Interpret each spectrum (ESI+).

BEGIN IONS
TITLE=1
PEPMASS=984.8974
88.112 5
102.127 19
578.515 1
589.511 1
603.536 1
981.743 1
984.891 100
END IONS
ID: Tentative composition C63H118NO6+. Elutes at 631 s.
Fragment ions: 603.536: C39H71O4+ | 984.891: C63H118NO6+ (precursor)

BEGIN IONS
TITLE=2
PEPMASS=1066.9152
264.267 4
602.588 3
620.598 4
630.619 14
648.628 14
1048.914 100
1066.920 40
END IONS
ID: Tentatively CCCCCCCCCCCC=CC(O)C(COC1OC(CO)C(O)C(O)C1OC(=O)CCCCCCCCCCCCCCC)NC(=O)C(O)CCCCCCCCCCCCCCCCCCCCCCCC or a related isomer (C64H123NO10, [M+H]+). Class: Sphingolipids. Elutes at 601 s.
Fragment ions: 630.619: C42H80NO2+ | 648.628: C42H82NO3+ | 1048.914: C64H122NO9+ | 1066.920: C64H124NO10+ (precursor)

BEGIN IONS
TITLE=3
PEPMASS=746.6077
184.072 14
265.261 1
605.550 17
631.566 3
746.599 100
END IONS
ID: Likely the lipid PC O-34:1 (C42H84NO7P, [M+H]+). Elutes at 576 s.
Fragment ions: 184.072: C5H15NO4P+ | 605.550: C39H73O4+ | 631.566: C41H75O4+ | 746.599: C42H85NO7P+ (precursor)

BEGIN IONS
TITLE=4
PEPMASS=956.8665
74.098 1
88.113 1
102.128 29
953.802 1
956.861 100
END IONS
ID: Tentative composition C61H114NO6+. This scan alone may not settle the call. Elutes at 615 s.

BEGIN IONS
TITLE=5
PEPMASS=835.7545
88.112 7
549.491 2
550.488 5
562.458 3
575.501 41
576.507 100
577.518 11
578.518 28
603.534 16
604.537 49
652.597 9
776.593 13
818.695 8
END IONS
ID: Tentative composition C52H100NO6+. Elutes at 577 s.

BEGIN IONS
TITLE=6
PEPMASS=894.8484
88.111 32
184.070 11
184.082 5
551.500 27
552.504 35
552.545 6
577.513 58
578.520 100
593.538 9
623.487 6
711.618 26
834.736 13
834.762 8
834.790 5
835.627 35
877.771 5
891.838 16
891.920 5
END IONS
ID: Ion formula C56H112NO6+; adduct and structure open. This scan alone may not settle the call. Elutes at 635 s.

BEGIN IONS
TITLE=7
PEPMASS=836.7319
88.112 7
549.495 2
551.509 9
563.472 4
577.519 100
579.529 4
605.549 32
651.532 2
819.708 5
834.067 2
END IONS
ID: Tentative composition C51H98NO7+. Elutes at 592 s.
Fragment ions: 577.519: C37H69O4+ | 605.549: C39H73O4+ | 819.708: C51H95O7+

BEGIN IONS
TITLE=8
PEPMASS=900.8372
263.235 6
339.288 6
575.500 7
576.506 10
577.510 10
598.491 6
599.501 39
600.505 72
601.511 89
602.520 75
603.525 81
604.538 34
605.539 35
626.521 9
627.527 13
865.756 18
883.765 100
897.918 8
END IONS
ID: Tentative composition C58H110NO5+. This ion alone may not settle the call. Elutes at 617 s.

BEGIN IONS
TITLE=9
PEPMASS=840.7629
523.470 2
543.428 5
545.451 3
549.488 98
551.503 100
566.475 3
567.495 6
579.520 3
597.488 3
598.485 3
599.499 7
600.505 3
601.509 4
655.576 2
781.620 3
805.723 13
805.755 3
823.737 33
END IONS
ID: Tentative composition C51H102NO7+. Elutes at 562 s.
Fragment ions: 551.503: C35H67O4+ | 567.495: C35H67O5+ | 805.723: C51H97O6+ | 823.737: C51H99O7+

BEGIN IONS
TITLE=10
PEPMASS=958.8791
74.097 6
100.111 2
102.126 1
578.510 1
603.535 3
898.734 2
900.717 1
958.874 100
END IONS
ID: Tentative composition C61H116NO6+. Elutes at 636 s.

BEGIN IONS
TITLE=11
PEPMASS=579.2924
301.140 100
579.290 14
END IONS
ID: Ion formula C32H44NaO8+; adduct and structure open. This scan alone may not settle the call. Elutes at 579 s.
Fragment ions: 301.140: C16H22NaO4+ | 579.290: C32H44NaO8+ (precursor)

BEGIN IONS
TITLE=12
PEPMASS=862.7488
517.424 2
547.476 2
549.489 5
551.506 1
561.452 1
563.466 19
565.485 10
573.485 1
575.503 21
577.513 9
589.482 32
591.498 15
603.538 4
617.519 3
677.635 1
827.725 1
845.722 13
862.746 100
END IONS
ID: Likely formula C53H96O7 ([M+NH4]+, ion C53H100NO7+). Class: Glycerolipids. Elutes at 560 s.
Fragment ions: 517.424: C33H57O4+ | 549.489: C35H65O4+ | 563.466: C35H63O5+ | 575.503: C37H67O4+ | 589.482: C37H65O5+ | 591.498: C37H67O5+ | 845.722: C53H97O7+ | 862.746: C53H100NO7+ (precursor)

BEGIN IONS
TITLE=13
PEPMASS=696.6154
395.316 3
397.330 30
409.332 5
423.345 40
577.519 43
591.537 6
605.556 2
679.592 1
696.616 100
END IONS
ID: Tentative composition C42H82NO6+. Elutes at 546 s.
Fragment ions: 395.316: C24H43O4+ | 397.330: C24H45O4+ | 409.332: C25H45O4+ | 423.345: C26H47O4+ | 577.519: C37H69O4+ | 591.537: C41H69NO+• | 696.616: C42H82NO6+ (precursor)

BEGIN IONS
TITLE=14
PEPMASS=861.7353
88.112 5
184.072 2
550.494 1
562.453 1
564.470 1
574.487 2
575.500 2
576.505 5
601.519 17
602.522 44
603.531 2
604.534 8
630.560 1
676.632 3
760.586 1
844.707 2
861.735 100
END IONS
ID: Likely formula C53H94O7 ([M+NH4]+, ion C53H98NO7+). The selected precursor is its M+1 isotope peak. Elutes at 579 s.

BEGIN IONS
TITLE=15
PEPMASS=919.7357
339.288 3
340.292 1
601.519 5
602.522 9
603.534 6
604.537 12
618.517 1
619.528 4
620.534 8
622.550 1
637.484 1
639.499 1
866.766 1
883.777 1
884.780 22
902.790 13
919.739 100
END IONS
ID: Ion formula C57H100NaO7+; adduct and structure open. This ion alone may not settle the call. Elutes at 563 s.
Fragment ions: 601.519: C39H69O4+ | 919.739: C57H100NaO7+ (precursor)

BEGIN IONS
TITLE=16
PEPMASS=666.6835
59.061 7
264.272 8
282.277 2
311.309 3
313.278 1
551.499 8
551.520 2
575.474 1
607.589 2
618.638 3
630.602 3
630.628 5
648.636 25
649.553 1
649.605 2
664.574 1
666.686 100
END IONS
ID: Reads as inorganic or metal-containing ion. Elutes at 539 s.

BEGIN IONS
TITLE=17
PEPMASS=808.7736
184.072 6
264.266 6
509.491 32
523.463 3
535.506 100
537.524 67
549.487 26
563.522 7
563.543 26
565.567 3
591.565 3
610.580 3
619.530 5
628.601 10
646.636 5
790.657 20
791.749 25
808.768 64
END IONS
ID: Likely formula C51H98O5 ([M+NH4]+, ion C51H102NO5+). Class: Glycerolipids. This scan alone may not settle the call. Elutes at 645 s.
Fragment ions: 509.491: C33H65O3+ | 535.506: C35H67O3+ | 537.524: C35H69O3+ | 791.749: C51H99O5+ | 808.768: C51H102NO5+ (precursor)

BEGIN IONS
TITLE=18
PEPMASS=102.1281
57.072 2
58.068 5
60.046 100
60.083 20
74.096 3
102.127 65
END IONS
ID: Tentative composition C6H16N+. Elutes at 536 s.

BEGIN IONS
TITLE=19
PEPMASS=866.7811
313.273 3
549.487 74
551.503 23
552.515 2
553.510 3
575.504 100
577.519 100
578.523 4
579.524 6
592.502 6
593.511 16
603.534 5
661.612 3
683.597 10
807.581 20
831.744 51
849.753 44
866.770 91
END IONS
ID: Likely formula C53H100O7 ([M+NH4]+, ion C53H104NO7+). Class: Glycerolipids. Elutes at 560 s.
Fragment ions: 549.487: C35H65O4+ | 551.503: C35H67O4+ | 577.519: C37H69O4+ | 593.511: C37H69O5+ | 831.744: C53H99O6+ | 849.753: C53H101O7+ | 866.770: C53H104NO7+ (precursor)

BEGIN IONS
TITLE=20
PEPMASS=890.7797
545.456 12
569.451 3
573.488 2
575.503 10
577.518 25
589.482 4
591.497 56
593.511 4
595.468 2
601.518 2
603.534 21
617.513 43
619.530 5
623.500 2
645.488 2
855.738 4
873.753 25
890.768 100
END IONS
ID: Tentative composition C55H104NO7+. Elutes at 578 s.
Fragment ions: 545.456: C35H61O4+ | 575.503: C37H67O4+ | 577.518: C37H69O4+ | 589.482: C37H65O5+ | 591.497: C37H67O5+ | 593.511: C37H69O5+ | 603.534: C39H71O4+ | 617.513: C39H69O5+ | 619.530: C39H71O5+ | 855.738: C55H99O6+ | 873.753: C55H101O7+ | 890.768: C55H104NO7+ (precursor)

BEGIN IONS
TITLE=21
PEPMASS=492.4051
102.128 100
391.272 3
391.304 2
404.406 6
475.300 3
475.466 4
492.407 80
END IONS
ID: Tentative composition C30H54NO4+. Elutes at 584 s.

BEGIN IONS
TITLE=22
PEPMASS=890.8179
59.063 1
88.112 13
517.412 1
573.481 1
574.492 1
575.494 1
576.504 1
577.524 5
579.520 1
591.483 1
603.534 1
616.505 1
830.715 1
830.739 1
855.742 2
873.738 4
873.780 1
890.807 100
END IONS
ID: Ion formula C56H108NO6+; adduct and structure open. Elutes at 610 s.

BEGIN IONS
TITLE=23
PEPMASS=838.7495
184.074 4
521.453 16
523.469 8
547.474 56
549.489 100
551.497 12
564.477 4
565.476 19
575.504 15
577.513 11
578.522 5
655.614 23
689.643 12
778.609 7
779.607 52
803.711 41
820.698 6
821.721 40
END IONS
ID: Tentative composition C51H100NO7+. Elutes at 540 s.
Fragment ions: 521.453: C33H61O4+ | 523.469: C33H63O4+ | 549.489: C35H65O4+ | 689.643: C45H85O4+ | 803.711: C51H95O6+ | 821.721: C51H97O7+

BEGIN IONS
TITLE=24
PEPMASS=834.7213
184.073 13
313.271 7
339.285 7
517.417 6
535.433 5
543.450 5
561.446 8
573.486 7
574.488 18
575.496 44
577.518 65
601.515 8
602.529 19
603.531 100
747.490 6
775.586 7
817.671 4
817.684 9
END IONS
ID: Tentative composition C51H96NO7+. Elutes at 557 s.
Fragment ions: 184.073: C9H12O4+• | 313.271: C19H37O3+ | 535.433: C33H59O5+ | 573.486: C37H65O4+ | 577.518: C37H69O4+ | 601.515: C39H69O4+ | 603.531: C39H71O4+

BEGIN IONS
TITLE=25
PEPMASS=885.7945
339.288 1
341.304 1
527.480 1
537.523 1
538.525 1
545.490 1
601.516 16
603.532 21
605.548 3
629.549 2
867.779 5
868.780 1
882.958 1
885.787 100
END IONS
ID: Tentative composition C57H105O6+. Elutes at 641 s.
Fragment ions: 341.304: C21H41O3+ | 527.480: C36H63O2+ | 545.490: C36H65O3+ | 601.516: C39H69O4+ | 603.532: C39H71O4+ | 605.548: C39H73O4+ | 629.549: C41H73O4+ | 867.779: C57H103O5+ | 885.787: C57H105O6+ (precursor)

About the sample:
Sample origin: Mus musculus
Sample metadata: strain: C57BL/6; material: sciatic nerve; time: 24 weeks of age; treatment: high-fat diet plus streptozotocin
Study: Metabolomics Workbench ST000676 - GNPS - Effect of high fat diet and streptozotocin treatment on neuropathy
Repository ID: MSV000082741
